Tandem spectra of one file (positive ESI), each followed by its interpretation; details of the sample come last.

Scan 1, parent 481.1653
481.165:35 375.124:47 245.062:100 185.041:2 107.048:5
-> Formula candidates: C21H30NaO11+ (100% of fragment height). Top candidate: [M+Na]+ of C21H30O11. If C21H30NaO11+: fragment formulas: 375.124 C14H24NaO10+, 245.062 C8H14NaO7+, 107.048 C7H7O+. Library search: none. RT 162 s.

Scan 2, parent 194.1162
194.116:100[C11H16NO2+ precursor] 170.972:2 135.043:50[C8H7O2+ loss of C3H9N] 129.978:6 111.968:11 108.960:3 107.048:3[C7H7O+ loss of C4H9NO]
-> The ion is C11H16NO2+. A better scan would help confirm this. RT 151 s.
Ranked candidates for C11H16NO2 [M]+: (4-carboxyphenyl)methyl-trimethylazanium, C[N+](C)(C)Cc1ccc(C(=O)O)cc1: 0.33 | none of these: 0.67

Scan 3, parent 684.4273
451.320:7 389.266:100[C24H37O4+] 371.257:54[C24H35O3+] 353.246:65[C24H33O2+] 335.234:19[C24H31O+] 255.173:10[C18H23O+] 237.146:38 219.137:31[C14H19O2+] 201.127:10[C14H17O+] 185.132:8[C14H17+] 179.142:25[C12H19O+] 179.106:9[C11H15O2+] 177.126:9[C12H17O+] 173.131:21[C13H17+] 171.115:7[C13H15+] 161.132:10[C12H17+] 161.095:12[C11H13O+] 159.116:10[C12H15+] 137.096:10[C9H13O+] 135.116:8[C10H15+] 135.079:8[C9H11O+] 121.100:7[C9H13+] 113.096:9[C7H13O+] 109.101:12[C8H13+] 107.085:12[C8H11+] 99.080:11[C6H11O+] 95.085:11[C7H11+] 83.049:22[C5H7O+]
-> C36H62NO11+; most likely C36H58O11 as [M+NH4]+. No structure assigned. RT 166 s.

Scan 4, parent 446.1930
446.197:6[C19H32N3O7S+ precursor] 371.164:5 353.152:3 299.141:100[C14H23N2O3S+] 256.098:3 233.058:3 214.124:19[C11H20NOS+] 196.133:10 196.115:12[C11H18NS+] 189.033:4 179.048:15 162.021:18[C5H8NO3S+] 145.060:4[C5H9N2O3+] 144.011:5[C5H6NO2S+] 139.111:3 138.127:5[C9H16N+] 130.050:4[C5H8NO3+] 127.057:22[C7H11S+] 121.101:11[C9H13+] 116.016:8[C4H6NOS+] 107.049:3 102.054:3 95.085:11[C7H11+] 93.070:10[C7H9+] 85.010:4 84.044:7[C4H6NO+] 79.054:5[C6H7+] 76.022:6[C2H6NS+]
-> Best ion formula, uncertain: C19H32N3O7S+. RT 161 s.

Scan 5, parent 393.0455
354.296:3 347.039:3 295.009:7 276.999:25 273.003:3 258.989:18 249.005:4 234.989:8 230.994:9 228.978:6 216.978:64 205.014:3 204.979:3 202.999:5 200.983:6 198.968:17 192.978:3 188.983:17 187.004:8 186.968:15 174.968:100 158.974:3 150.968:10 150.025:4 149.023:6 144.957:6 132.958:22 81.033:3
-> Likely iron adduct ion: FeC13H21O10+. RT 149 s.

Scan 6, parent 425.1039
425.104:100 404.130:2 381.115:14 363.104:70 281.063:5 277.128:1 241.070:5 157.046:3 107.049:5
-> Mass differences fit CO2 to 381.115. Small ions: 107.049 C7H7O+. Formula: undetermined. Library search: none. RT 150 s.

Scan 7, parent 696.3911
625.332:38[C36H49O9+ loss of H9NO3] 595.322:29[C35H47O8+] 499.302:59[C30H43O6+] 481.292:100 463.282:49 445.274:15 369.203:18[C23H29O4+] 325.214:16[C22H29O2+] 241.156:23[C17H21O+] 203.142:21[C14H19O+] 189.126:24[C13H17O+] 179.106:15[C11H15O2+] 175.111:21[C12H15O+] 171.117:14[C13H15+] 165.090:24[C10H13O2+] 161.095:23[C11H13O+] 159.117:15[C12H15+] 149.095:24[C10H13O+] 147.117:14[C11H15+] 139.075:35[C8H11O2+] 137.096:16[C9H13O+] 135.080:42[C9H11O+] 123.080:25[C8H11O+] 113.059:28[C6H9O2+] 111.080:52[C7H11O+] 107.085:15[C8H11+] 97.064:18[C6H9O+] 95.049:36[C6H7O+]
-> C36H58NO12+; most likely C36H54O12 as [M+NH4]+. No structure assigned. Likely class: Steroids and steroid derivatives. RT 170 s.
Ranked candidates for C36H54O12 [M+NH4]+: arvenin III, CC(C)(O)C=CC(=O)C(C)(O)C1C(O)CC2(C)C3CC=C4C(CC(OC5OC(CO)C(O)C(O)C5O)C(=O)C4(C)C)C3(C)C(=O)CC12C: 0.12 | none of these: 0.88

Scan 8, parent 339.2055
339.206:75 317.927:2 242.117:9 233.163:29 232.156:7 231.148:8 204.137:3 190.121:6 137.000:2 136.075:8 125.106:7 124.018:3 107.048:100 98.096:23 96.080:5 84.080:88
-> Formula candidates: C21H27N2O2+ (95% of fragment height). Top candidate: [M+H]+ of C21H26N2O2. If C21H27N2O2+: assigned ions: 242.117 C15H16NO2+, 233.163 C14H21N2O+, 231.148 C14H19N2O+, 190.121 C12H16NO+, 136.075 C8H10NO+, 125.106 C7H13N2+, 107.048 C7H7O+, 98.096 C6H12N+, 96.080 C6H10N+, 84.080 C5H10N+. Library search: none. RT 154 s.

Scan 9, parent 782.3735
620.322:100[C33H50NO8S+] 499.302:4[C30H43O6+] 481.292:14[C30H41O5+] 463.281:8[C30H39O4+] 385.235:4[C24H33O4+] 339.230:3 325.215:9[C22H29O2+] 307.204:5[C22H27O+] 189.127:6[C13H17O+] 187.110:3 175.111:5[C12H15O+] 174.057:9[C7H12NO2S+] 165.090:5[C10H13O2+] 151.111:4[C10H15O+] 149.095:4 147.080:4[C10H11O+] 139.074:12[C8H11O2+] 137.095:5[C9H13O+] 135.079:4 123.080:6[C8H11O+] 122.026:9[C3H8NO2S+] 111.080:10[C7H11O+] 109.100:3 109.064:9[C7H9O+] 107.085:4 97.064:15[C6H9O+] 95.084:4 95.049:5[C6H7O+]
-> C39H60NO13S+; most likely C39H59NO13S as [M+H]+. No structure assigned. Likely class: Steroids and steroid derivatives. RT 172 s.

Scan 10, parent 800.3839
661.357:5[C33H57O11S+] 638.332:19[C33H52NO9S+] 620.325:6 602.310:7[C33H48NO7S+] 499.302:100[C30H43O6+] 481.292:36[C30H41O5+] 463.280:4[C30H39O4+] 387.214:14[C23H31O5+] 369.203:17[C23H29O4+] 341.210:7 323.200:6 315.194:7[C20H27O3+] 283.168:6[C19H23O2+] 189.126:7[C13H17O+] 187.110:6[C13H15O+] 183.116:6[C14H15+] 175.111:4[C12H15O+] 165.090:11[C10H13O2+] 159.116:5[C12H15+] 145.100:5[C11H13+] 139.074:17[C8H11O2+] 137.095:6[C9H13O+] 135.080:5[C9H11O+] 123.080:9[C8H11O+] 122.026:6[C3H8NO2S+] 111.080:40[C7H11O+] 97.064:6[C6H9O+] 95.085:4[C7H11+]
-> C39H62NO14S+; most likely C39H61NO14S as [M+H]+. No structure assigned. Likely class: Steroids and steroid derivatives. RT 164 s.
Ranked candidates for C39H61NO14S [M+H]+: CC1(C)C(=O)C(OC2OC(CO)C(O)C(O)C2O)CC2C1=CCC1C2(C)C(=O)CC2(C)C(C(C)(O)C(=O)CC(SCC(N)C(=O)O)C(C)(C)O)C(O)CC12C (in silico): 0.14 | none of these: 0.86

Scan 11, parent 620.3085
620.308:55[C38H42N3O5+ precursor] 514.266:5[C31H36N3O4+] 408.227:3 365.183:4 285.158:4[C17H21N2O2+] 259.143:5[C15H19N2O2+] 256.132:55[C16H18NO2+] 150.090:100[C9H12NO+] 107.048:93[C7H7O+]
-> C38H42N3O5+; most likely C38H41N3O5 as [M+H]+. No structure assigned. RT 152 s.

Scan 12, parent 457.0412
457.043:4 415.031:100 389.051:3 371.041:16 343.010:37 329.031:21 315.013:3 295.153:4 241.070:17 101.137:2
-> Mass differences fit C2H2O to 415.031, C3H2O3 to 371.041. Formula candidates: C18H17O12S+ (90% of fragment height). If C18H17O12S+: main product ions: 415.031 C16H15O11S+, 371.041 C15H15O9S+, 343.010 C13H11O9S+, 329.031 C13H13O8S+, 241.070 C11H13O6+. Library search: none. RT 151 s.

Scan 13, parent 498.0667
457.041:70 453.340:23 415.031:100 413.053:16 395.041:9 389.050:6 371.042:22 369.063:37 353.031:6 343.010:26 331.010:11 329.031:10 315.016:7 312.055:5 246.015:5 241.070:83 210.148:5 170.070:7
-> Formula candidates: C14H21NNaO17+ (88% of fragment height). Top candidate: [M+Na]+ of C14H21NO17. If C14H21NNaO17+: assigned ions: 457.041 C12H18NaO17+, 415.031 C10H16NaO16+, 413.053 C13H17O15+, 395.041 C11H16NaO14+, 389.050 C9H18NaO15+, 371.042 C9H16NaO14+, 369.063 C10H18NaO13+, 353.031 C9H14NaO13+, 343.010 C7H12NaO14+, 331.010 C6H12NaO14+, 329.031 C7H14NaO13+, 315.016 C8H11O13+, 312.055 C9H14NO11+. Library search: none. RT 151 s.

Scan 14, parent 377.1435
377.144:20[C17H21N4O6+ precursor] 360.114:9 282.086:5[C15H12N3O3+ loss of C2H9NO3] 257.102:100[C13H13N4O2+ (piece *Cn1c2nc(=O)[nH]c(=O)c-2nc2cc(C)c(C)cc21)] 245.103:4 244.094:67[C12H12N4O2+•] 243.086:12[C12H11N4O2+ (piece *n1c2nc(=O)[nH]c(=O)c-2nc2cc(C)c(C)cc21)] 229.096:4[C13H13N2O2+] 214.096:9[C12H12N3O+] 199.073:2 186.102:8[C11H12N3+]
-> Likely Riboflavin, Cc1cc2nc3c(=O)[nH]c(=O)nc-3n(CC(O)C(O)C(O)CO)c2cc1C (C17H20N4O6, [M+H]+). Likely class: Pteridines and derivatives. RT 146 s.
Ranked candidates for C17H20N4O6 [M+H]+: Riboflavin, Cc1cc2nc3c(=O)[nH]c(=O)nc-3n(CC(O)C(O)C(O)CO)c2cc1C: 0.80 | none of these: 0.20

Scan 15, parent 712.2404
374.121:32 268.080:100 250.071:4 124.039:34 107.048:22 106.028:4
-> Formula candidates: C32H42NO17+ (94% of fragment height). Top candidate: [M+NH4]+ of C32H38O17. If C32H42NO17+: fragments: 374.121 C19H20NO7+, 268.080 C12H14NO6+, 107.048 C7H7O+. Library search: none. RT 156 s.

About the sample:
Source: Cucumis melo
Instrument: Q Exactive
Study design: Melon seeds were treated with Bacillus subtilis or purified extracellular matrix components (TasA, fengycin) and the metabolome of the resulting radicles was profiled by untargeted LC-MS/MS. The design compares treated radicles with water-treated controls.
Material: seed radicle
Treatment: TasA
Data set: Bacterized roots 3 (missing samples)
